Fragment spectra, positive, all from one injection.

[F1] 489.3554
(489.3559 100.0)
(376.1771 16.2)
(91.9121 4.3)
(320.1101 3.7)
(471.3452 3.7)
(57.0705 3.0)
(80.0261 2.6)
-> Neutral losses: H2O to 471.3452. By mass alone: 57.0705 C4H9+. RT 473 s.

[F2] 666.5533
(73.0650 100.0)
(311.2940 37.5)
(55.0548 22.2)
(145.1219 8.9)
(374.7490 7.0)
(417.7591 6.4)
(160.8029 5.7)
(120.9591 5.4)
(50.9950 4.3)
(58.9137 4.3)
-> By mass alone: 73.0650 C4H9O+, 55.0548 C4H7+. Tentative formulas, best first: C36H76NO9+, score 0.14. RT 513 s.

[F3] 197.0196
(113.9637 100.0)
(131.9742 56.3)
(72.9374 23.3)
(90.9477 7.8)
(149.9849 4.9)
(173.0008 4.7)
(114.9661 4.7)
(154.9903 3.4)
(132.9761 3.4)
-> Reads as inorganic or metal-containing ion. RT 728 s.

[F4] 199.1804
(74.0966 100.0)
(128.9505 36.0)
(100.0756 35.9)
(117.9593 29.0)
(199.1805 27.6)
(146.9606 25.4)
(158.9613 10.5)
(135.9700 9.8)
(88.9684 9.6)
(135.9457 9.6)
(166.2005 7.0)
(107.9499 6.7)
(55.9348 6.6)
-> Ion formula probably C11H23N2O+. This spectrum alone may not be enough to confirm it. RT 735 s.
Candidates for C11H22N2O [M+H]+, with the chance of each: 13% 3-cyclohexyl-1,1-diethylurea, CCN(CC)C(=O)NC1CCCCC1; 87% none of these

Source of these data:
Organism or sample type: Homo sapiens
Acquired on: Q Exactive
Study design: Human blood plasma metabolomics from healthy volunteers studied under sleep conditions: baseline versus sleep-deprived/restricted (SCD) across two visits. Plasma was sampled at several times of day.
This injection: clinical group: sleep deprivation; method: C18 positive mode Q Exactive; material: blood plasma; sampling clock time: 23:15; extract: methanol-water (4:1); time: Visit1
Dataset: ONR Primary - Human-Plasma
Tags: GNPS, metabolomics, sleep, humans
